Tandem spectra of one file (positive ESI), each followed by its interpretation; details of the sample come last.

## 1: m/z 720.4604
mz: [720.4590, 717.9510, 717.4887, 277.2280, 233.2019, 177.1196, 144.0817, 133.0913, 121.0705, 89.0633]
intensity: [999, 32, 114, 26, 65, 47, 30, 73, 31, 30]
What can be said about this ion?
No confident match or formula. tR 392 s.

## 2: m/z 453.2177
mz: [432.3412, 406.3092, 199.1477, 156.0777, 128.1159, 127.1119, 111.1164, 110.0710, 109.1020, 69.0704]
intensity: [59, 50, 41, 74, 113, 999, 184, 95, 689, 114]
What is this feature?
Tentative composition C20H37O9S+. This ion alone may not settle the call. tR 260 s.
Annotated peaks: 199.1477: C15H19+ | 127.1119: C8H15O+ | 111.1164: C8H15+ | 69.0704: C5H9+

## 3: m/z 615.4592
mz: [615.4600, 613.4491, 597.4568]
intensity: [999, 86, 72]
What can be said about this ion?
Ion formula C36H64NaO6+; adduct and structure open. A better scan would help confirm this. tR 488 s.

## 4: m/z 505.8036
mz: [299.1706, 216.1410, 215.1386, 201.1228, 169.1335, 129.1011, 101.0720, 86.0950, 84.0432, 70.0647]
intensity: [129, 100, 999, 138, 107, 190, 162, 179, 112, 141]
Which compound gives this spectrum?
By mass alone: 169.1335 C9H17N2O+, 70.0647 C4H8N+. tR 171 s.

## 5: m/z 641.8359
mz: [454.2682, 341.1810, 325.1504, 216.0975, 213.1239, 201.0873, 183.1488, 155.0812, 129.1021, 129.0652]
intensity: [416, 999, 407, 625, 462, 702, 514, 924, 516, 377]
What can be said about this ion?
By mass alone: 155.0812 C7H11N2O2+, 129.1021 C6H13N2O+, 129.0652 C5H9N2O2+. tR 182 s.

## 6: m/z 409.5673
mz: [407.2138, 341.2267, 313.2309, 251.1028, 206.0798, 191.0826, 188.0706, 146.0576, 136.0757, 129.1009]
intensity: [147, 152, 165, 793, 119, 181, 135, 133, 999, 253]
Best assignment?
By mass alone: 136.0757 C8H10NO+. Possible markers: 136.0757 (tyrosine immonium). tR 163 s.

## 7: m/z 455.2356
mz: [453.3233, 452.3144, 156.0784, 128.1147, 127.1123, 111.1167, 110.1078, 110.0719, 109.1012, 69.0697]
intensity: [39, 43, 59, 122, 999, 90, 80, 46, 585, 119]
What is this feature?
By mass alone: 111.1167 C8H15+, 109.1012 C8H13+, 69.0697 C5H9+. tR 259 s.

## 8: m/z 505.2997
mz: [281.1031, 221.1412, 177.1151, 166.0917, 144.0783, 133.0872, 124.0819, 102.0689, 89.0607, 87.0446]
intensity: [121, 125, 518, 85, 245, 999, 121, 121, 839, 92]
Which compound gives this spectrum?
By mass alone: 87.0446 C4H7O2+. tR 235 s.

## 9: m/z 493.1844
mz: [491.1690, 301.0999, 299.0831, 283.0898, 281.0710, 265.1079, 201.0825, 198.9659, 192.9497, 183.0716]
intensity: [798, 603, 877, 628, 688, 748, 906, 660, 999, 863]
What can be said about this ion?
Unknown. tR 257 s.

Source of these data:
Organism or sample type: Homo sapiens
Acquired on: maXis
Preparation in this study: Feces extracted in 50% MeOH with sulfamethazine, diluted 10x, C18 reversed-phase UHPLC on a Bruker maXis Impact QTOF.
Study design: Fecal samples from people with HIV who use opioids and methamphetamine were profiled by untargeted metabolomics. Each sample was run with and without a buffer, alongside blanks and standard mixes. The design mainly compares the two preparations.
Method: C18 RP-UHPLC, Bruker maXis Impact
Extract: 50% methanol
Treatment: no buffer
Material: feces
Clinical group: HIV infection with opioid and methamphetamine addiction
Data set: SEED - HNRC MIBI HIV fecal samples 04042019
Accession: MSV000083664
